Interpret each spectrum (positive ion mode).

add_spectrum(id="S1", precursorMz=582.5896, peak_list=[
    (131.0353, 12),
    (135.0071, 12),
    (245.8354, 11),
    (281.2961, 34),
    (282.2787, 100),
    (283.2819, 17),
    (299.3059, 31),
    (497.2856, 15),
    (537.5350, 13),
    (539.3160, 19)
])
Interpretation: Tentative composition C36H76N3O2+. This ion alone may not settle the call. Observed at 630 s.
Peak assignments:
- 281.2961 C18H37N2+
- 282.2787 C18H36NO+
- 299.3059 C18H39N2O+
- 537.5350 C34H69N2O2+ (loss of C2H7N)

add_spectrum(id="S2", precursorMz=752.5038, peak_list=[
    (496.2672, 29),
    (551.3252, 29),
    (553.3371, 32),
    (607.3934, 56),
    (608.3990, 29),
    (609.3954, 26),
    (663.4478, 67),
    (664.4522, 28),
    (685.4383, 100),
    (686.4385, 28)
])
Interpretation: Unassigned. Observed at 782 s.

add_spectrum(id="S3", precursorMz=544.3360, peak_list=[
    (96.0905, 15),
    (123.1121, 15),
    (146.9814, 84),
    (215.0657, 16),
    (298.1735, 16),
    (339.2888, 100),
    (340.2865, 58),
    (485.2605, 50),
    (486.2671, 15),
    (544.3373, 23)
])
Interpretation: A weak lead: LPC 18:1, C26H52NO7P, [M+Na]+. Observed at 408 s.
Peak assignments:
- 146.9814 C2H5NaO4P+
- 339.2888 C21H39O3+
- 485.2605 C23H43NaO7P+ (loss of C3H9N)
- 544.3373 C26H52NNaO7P+ precursor

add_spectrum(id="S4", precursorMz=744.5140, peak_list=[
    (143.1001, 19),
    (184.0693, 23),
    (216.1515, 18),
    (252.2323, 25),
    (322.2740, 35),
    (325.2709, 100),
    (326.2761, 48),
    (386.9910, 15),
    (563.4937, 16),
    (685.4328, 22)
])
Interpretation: Tentative composition C40H75NO9P+. A better scan would help confirm this. Observed at 557 s.
Peak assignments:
- 252.2323 C16H30NO+
- 322.2740 C20H36NO2+
- 325.2709 C20H37O3+

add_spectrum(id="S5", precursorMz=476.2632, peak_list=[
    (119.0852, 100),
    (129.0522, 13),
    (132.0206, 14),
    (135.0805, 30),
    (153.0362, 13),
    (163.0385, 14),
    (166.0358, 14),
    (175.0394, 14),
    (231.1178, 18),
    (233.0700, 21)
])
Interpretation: Small ions: 119.0852 C9H11+. Observed at 368 s.

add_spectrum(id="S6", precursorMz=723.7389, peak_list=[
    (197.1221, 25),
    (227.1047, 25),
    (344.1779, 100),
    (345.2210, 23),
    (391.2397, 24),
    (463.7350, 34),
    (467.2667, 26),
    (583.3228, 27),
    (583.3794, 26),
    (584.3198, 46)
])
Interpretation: Unknown. Observed at 301 s.

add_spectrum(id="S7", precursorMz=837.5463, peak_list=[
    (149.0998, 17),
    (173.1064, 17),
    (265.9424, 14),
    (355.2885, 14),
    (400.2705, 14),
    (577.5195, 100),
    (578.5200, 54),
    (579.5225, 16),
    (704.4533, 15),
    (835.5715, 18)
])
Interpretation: C43H82O13P+; most likely C43H81O13P as [M+H]+. No structure assigned. Observed at 564 s.

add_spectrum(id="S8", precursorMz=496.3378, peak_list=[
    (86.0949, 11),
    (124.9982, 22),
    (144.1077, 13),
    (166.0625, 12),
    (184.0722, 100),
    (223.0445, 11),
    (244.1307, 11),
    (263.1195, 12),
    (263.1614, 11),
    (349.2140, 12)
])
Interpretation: Tentative composition C24H51NO7P+. Observed at 398 s.
Peak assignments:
- 86.0949 C5H12N+
- 124.9982 C2H6O4P+
- 166.0625 C5H13NO3P+
- 184.0722 C5H15NO4P+
- 263.1614 C16H23O3+
- 349.2140 C17H34O5P+

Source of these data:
Species named by the depositors: Homo sapiens
Instrument: maXis
Preparation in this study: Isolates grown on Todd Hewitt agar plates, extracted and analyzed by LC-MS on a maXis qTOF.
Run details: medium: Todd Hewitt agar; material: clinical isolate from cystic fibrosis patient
Study: CF Strains Todd Hewitt Agar
